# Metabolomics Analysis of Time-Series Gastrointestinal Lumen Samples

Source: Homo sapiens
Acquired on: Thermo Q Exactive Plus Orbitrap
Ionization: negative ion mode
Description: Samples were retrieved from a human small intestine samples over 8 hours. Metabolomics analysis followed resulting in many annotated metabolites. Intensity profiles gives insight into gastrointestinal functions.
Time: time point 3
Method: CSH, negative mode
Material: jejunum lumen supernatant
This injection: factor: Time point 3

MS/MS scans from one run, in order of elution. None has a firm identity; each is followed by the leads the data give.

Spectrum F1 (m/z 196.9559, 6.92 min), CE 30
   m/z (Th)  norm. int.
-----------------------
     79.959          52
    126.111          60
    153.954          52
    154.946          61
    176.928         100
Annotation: Likely inorganic or metal-containing ion. (p = 0.65)

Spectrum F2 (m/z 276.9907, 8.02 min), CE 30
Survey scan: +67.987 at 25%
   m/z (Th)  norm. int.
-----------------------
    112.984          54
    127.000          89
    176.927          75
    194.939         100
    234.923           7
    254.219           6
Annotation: Likely inorganic or metal-containing ion. (p = 0.80)

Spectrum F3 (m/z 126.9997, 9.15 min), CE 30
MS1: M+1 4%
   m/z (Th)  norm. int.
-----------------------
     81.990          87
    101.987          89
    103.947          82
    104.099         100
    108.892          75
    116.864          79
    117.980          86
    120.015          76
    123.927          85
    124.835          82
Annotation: Likely inorganic or metal-containing ion. (p = 0.65)

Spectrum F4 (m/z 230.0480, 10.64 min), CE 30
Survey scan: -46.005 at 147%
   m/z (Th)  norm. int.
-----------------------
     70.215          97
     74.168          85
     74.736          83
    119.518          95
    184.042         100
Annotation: Best ion formula, uncertain: C9H12NO4S-. This scan alone may not settle the call. Some main peaks are unassigned, so the spectrum may be mixed.

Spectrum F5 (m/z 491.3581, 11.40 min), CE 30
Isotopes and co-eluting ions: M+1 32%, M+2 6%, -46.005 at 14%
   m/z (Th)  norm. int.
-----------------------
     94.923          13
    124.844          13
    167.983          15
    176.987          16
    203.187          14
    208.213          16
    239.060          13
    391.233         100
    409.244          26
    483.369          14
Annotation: Tentative formulas, best first: C27H47N4O4- (40% of fragment height). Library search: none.

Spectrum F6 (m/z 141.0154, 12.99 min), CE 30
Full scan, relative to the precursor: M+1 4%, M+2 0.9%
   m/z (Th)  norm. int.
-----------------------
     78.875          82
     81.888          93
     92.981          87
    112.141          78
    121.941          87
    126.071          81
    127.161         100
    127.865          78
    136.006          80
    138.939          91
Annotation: Likely inorganic or metal-containing ion. (p = 0.65)
